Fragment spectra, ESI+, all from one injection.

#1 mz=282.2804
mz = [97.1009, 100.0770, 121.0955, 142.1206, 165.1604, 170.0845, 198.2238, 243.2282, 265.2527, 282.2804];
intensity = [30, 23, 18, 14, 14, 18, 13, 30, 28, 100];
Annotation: Ion formula C18H36NO+; adduct and structure open. This scan alone may not settle the call. Retention time: 7.2 min.

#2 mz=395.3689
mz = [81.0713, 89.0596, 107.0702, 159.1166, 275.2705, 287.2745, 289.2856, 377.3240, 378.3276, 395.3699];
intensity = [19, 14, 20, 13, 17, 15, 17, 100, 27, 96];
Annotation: Tentative composition C29H47+. This scan alone may not settle the call. Much of the strong signal is not assigned to this ion. Retention time: 7.0 min.

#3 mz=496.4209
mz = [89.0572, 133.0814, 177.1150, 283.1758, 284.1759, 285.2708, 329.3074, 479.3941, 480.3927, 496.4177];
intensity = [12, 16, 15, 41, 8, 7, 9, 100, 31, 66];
assignment = ["", "", "", "C12H27O7+", "", "", "", "C26H55O7+ (NH3 lost)", "C25H54NO7+ (CH4 lost)", "precursor"]
Annotation: Tentative composition C26H58NO7+. Confidence 0.58. Retention time: 7.2 min.

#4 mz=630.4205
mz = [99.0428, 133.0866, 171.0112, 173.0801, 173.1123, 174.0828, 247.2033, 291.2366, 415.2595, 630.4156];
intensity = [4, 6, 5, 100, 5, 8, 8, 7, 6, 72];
assignment = ["C5H7O2+", "C6H13O3+", "", "C8H13O4+", "", "", "", "", "", "precursor"]
Annotation: Tentative composition C33H60NO10+. Confidence 0.66. Retention time: 7.1 min.

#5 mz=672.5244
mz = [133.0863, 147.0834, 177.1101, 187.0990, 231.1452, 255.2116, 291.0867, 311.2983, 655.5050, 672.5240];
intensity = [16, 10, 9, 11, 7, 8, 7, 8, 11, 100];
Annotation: Tentative composition C34H74NO11+. Retention time: 7.2 min.

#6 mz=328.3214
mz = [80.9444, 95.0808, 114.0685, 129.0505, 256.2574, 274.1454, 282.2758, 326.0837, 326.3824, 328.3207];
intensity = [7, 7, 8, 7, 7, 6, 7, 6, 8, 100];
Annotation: Tentative composition C20H42NO2+. Retention time: 7.4 min.

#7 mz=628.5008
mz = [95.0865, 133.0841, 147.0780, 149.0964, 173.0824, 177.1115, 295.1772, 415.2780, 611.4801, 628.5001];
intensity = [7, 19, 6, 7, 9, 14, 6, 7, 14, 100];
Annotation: Tentative composition C32H70NO10+. Retention time: 7.2 min.

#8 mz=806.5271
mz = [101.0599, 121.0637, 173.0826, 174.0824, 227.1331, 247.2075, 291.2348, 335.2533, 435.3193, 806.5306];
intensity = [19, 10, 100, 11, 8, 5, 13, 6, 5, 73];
assignment = ["C5H9O2+", "C8H9O+", "C11H11NO+•", "", "", "", "", "", "", "precursor"]
Annotation: Tentative composition C41H76NO14+. Confidence 0.59. Retention time: 7.0 min.

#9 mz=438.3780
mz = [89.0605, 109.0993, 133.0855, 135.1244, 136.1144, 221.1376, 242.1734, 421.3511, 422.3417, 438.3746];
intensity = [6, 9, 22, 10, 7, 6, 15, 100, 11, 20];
assignment = ["", "", "", "", "", "", "", "C23H49O6+ (NH3 lost)", "", "precursor"]
Annotation: Likely formula C23H48O6 ([M+NH4]+, ion C23H52NO6+). This scan alone may not settle the call. Confidence 0.72. Retention time: 6.9 min.
Candidates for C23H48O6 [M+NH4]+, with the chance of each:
  2-[2-[2-[2-(2-tridecoxyethoxy)ethoxy]ethoxy]ethoxy]ethanol, CCCCCCCCCCCCCOCCOCCOCCOCCOCCO 0.10
  CC(C)CCCCCCCCCCOCCOCCOCCOCCOCCO 0.03
  none of these 0.87

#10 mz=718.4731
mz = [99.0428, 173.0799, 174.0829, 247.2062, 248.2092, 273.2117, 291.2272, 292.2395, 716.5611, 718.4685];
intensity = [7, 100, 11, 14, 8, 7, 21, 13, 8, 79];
assignment = ["C5H7O2+", "C8H13O4+", "", "C17H27O+", "", "", "", "C19H32O2+•", "", "precursor"]
Annotation: Tentative composition C37H68NO12+. This scan alone may not settle the call. Confidence 0.82. Retention time: 7.1 min.

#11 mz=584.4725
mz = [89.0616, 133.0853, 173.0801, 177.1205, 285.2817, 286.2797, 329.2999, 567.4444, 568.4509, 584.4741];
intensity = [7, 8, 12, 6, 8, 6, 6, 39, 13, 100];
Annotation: Tentative composition C30H66NO9+. This scan alone may not settle the call. Retention time: 7.2 min.

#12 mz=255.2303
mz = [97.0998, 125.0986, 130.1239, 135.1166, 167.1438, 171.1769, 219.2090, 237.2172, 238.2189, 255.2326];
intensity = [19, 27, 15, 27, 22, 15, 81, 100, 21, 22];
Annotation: Likely formula C16H30O2 ([M+H]+, ion C16H31O2+). Retention time: 7.1 min.

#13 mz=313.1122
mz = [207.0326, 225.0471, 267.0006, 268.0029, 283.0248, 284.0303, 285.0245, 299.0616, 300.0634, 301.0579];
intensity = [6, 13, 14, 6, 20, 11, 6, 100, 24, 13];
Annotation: Likely siloxane background ion. Confidence 0.95. Retention time: 7.1 min.

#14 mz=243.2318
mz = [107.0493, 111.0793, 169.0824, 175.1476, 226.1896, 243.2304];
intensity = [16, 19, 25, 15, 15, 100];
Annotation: Tentative composition C15H31O2+. Retention time: 7.2 min.

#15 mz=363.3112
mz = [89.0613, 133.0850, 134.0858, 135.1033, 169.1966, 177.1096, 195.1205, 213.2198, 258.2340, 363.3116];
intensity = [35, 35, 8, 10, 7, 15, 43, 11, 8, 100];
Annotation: Ion formula C20H43O5+; adduct and structure open. This scan alone may not settle the call. Retention time: 6.6 min.

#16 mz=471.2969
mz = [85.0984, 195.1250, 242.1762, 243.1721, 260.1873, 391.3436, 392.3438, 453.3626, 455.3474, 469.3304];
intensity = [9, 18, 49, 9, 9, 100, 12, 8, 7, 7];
assignment = ["", "", "", "", "", "C22H47O5+ (SO3 lost)", "", "", "", ""]
Annotation: Tentatively CCCCCCCCCCCCCCOCCOCCOCCOCCOS(=O)(=O)O or a related isomer (C22H46O8S, [M+H]+). Class: Organic sulfuric acids and derivatives. This scan alone may not settle the call. Confidence 0.63. Retention time: 6.8 min.
Candidates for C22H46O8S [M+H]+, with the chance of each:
  CCCCCCCCCCCCCCOCCOCCOCCOCCOS(=O)(=O)O 0.63
  none of these 0.37

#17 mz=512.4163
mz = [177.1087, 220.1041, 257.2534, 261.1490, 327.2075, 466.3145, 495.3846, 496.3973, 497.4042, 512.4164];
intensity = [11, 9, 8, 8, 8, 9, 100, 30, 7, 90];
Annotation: Ion formula C26H58NO8+; adduct and structure open. This scan alone may not settle the call. Retention time: 6.6 min.

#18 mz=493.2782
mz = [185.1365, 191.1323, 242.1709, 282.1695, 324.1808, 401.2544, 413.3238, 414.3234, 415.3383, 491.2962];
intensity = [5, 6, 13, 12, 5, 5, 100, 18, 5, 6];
assignment = ["C11H21S+", "", "", "", "", "", "C22H46NaO5+ (SO3 lost)", "", "", ""]
Annotation: Likely formula C22H46O8S ([M+Na]+, ion C22H46NaO8S+). This scan alone may not settle the call. Confidence 0.74. Retention time: 6.8 min.
Candidates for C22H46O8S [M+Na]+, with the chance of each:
  CCCCCCCCCCCCCCOCCOCCOCCOCCOS(=O)(=O)O 0.36
  none of these 0.64

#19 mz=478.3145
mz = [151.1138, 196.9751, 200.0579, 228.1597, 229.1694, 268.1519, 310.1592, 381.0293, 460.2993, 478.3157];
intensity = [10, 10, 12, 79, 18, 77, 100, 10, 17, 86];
assignment = ["", "", "", "C12H22NO3+", "", "C12H23NNaO4+", "", "", "C25H43NNaO5+ (H2O lost)", "precursor"]
Annotation: Tentative composition C25H45NNaO6+. Another ion of the same compound would help confirm this. Confidence 0.72. Retention time: 6.7 min.

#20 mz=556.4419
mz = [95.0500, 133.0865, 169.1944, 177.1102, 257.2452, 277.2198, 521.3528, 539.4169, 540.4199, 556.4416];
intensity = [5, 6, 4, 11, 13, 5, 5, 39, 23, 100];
assignment = ["C6H7O+", "C6H13O3+", "C12H25+", "", "C16H33O2+", "", "", "C28H59O9+ (NH3 lost)", "", "precursor"]
Annotation: Likely formula C28H58O9 ([M+NH4]+, ion C28H62NO9+). Class: Organooxygen compounds. This scan alone may not settle the call. Confidence 0.93. Retention time: 6.6 min.
Candidates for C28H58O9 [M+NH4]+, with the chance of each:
  Octaethylene glycol monododecyl ether, CCCCCCCCCCCCOCCOCCOCCOCCOCCOCCOCCOCCO 0.41
  none of these 0.59

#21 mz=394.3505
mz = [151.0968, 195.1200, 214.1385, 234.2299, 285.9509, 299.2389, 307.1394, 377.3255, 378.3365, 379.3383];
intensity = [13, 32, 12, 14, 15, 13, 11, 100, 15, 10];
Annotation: Ion formula C21H48NO5+; adduct and structure open. This scan alone may not settle the call. Retention time: 7.0 min.

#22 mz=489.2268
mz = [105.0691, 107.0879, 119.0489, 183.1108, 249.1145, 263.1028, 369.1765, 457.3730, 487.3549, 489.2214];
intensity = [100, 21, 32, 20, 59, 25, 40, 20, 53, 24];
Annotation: Tentative composition C30H33O6+. Another ion of the same compound would help confirm this. Much of the strong signal is not assigned to this ion. Retention time: 6.9 min.

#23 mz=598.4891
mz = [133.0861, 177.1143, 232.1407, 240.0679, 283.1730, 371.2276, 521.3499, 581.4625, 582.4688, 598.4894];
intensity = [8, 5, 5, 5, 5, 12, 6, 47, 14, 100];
assignment = ["", "", "", "", "C12H27O7+", "C16H35O9+", "", "C31H65O9+ (NH3 lost)", "", "precursor"]
Annotation: Tentative composition C31H68NO9+. This scan alone may not settle the call. Confidence 0.70. Retention time: 7.5 min.
Candidates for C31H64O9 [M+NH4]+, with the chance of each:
  CCCCCCCCCCCCCCCOCCOCCOCCOCCOCCOCCOCCOCCO 0.19
  none of these 0.81

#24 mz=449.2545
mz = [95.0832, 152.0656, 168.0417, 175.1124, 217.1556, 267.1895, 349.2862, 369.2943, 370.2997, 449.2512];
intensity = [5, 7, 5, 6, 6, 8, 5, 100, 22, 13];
assignment = ["", "", "", "C12H15O+", "", "", "", "C20H42NaO4+ (SO3 lost)", "", "precursor"]
Annotation: Likely 2-[2-(2-tetradecoxyethoxy)ethoxy]ethyl hydrogen sulfate, CCCCCCCCCCCCCCOCCOCCOCCOS(=O)(=O)O or a close isomer (C20H42O7S, [M+Na]+). This scan alone may not settle the call. Confidence 0.74. Retention time: 6.7 min.
Candidates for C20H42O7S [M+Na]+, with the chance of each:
  2-[2-(2-tetradecoxyethoxy)ethoxy]ethyl hydrogen sulfate, CCCCCCCCCCCCCCOCCOCCOCCOS(=O)(=O)O 0.74
  none of these 0.26

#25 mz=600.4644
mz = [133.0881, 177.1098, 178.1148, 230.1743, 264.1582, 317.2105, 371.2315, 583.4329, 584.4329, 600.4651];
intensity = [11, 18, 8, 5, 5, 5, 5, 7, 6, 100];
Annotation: Ion formula C30H66NO10+; adduct and structure open. This scan alone may not settle the call. Retention time: 6.6 min.

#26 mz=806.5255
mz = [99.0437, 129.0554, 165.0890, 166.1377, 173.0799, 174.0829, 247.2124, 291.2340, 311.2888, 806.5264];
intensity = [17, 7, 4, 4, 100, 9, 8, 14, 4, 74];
assignment = ["C5H7O2+", "C6H9O3+", "", "", "C8H13O4+", "", "", "", "", "precursor"]
Annotation: Tentative composition C41H76NO14+. Confidence 0.59. Retention time: 7.0 min.

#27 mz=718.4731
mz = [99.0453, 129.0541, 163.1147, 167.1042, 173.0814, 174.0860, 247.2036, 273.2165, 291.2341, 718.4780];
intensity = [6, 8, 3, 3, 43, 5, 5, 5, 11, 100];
assignment = ["", "C6H9O3+", "", "", "C8H13O4+", "", "C17H27O+", "", "", "precursor"]
Annotation: Tentative composition C37H68NO12+. Confidence 0.84. Retention time: 7.0 min.

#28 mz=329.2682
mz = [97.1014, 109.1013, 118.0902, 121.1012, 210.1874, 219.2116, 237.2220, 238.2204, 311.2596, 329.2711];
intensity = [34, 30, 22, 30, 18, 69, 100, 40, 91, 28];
assignment = ["C7H13+", "C8H13+", "", "C9H13+", "", "C16H27+", "C16H29O+ (C3H8O3 lost)", "", "C19H35O3+ (H2O lost)", "precursor"]
Annotation: Likely the lipid MG 16:1 (C19H36O4, [M+H]+). Confidence 0.77. Retention time: 6.7 min.

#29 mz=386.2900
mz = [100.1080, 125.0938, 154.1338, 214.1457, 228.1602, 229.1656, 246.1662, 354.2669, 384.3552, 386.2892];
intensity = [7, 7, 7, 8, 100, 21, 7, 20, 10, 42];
assignment = ["", "", "", "", "C12H22NO3+", "", "", "", "", "precursor"]
Annotation: Likely formula C21H39NO5 ([M+H]+, ion C21H40NO5+). This scan alone may not settle the call. Confidence 0.92. Retention time: 6.6 min.

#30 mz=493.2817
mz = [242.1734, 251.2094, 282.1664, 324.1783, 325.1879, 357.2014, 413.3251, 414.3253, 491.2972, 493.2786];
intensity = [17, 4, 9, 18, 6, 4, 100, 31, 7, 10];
assignment = ["", "", "", "", "C14H29O8+", "", "C22H46NaO5+ (SO3 lost)", "", "", "precursor"]
Annotation: Tentatively CCCCCCCCCCCCCCOCCOCCOCCOCCOS(=O)(=O)O or a related isomer (C22H46O8S, [M+Na]+). This scan alone may not settle the call. Confidence 0.65. Retention time: 6.8 min.
Candidates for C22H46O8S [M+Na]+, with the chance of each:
  CCCCCCCCCCCCCCOCCOCCOCCOCCOS(=O)(=O)O 0.65
  none of these 0.35

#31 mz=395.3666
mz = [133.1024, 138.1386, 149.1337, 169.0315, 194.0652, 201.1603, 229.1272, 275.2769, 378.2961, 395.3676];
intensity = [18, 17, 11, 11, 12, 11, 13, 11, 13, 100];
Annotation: Tentative composition C29H47+. This scan alone may not settle the call. Retention time: 7.1 min.

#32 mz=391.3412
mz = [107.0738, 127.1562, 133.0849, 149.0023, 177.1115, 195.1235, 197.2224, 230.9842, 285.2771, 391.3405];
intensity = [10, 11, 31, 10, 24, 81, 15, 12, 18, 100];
assignment = ["", "", "", "", "", "C8H19O5+", "", "", "C18H37O2+", "precursor"]
Annotation: Likely formula C22H46O5 ([M+H]+, ion C22H47O5+). This scan alone may not settle the call. Confidence 0.89. Retention time: 7.3 min.
Candidates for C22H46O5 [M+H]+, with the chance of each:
  2-[2-[2-(2-tetradecoxyethoxy)ethoxy]ethoxy]ethanol, CCCCCCCCCCCCCCOCCOCCOCCOCCO 0.47
  none of these 0.53

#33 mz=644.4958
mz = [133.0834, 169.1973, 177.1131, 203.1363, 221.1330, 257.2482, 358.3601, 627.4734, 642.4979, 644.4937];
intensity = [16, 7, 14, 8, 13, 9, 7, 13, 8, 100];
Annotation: Tentative composition C32H70NO11+. Retention time: 6.5 min.

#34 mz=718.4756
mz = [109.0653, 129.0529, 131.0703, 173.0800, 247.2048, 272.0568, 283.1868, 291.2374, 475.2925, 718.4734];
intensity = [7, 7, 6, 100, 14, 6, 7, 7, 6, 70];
assignment = ["C7H9O+", "", "C6H11O3+", "C8H13O4+", "C17H27O+", "C14H10NO5+", "", "", "C24H43O9+", "precursor"]
Annotation: Tentative composition C37H68NO12+. Confidence 0.57. Retention time: 7.0 min.

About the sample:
Organism: Homo sapiens
Instrument: maXis
Preparation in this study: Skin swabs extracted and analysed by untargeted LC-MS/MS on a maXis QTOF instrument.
Material: skin swab
Clinical group: healthy
Project: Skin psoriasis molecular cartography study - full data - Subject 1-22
Keywords: Skin, Psoriasis
MassIVE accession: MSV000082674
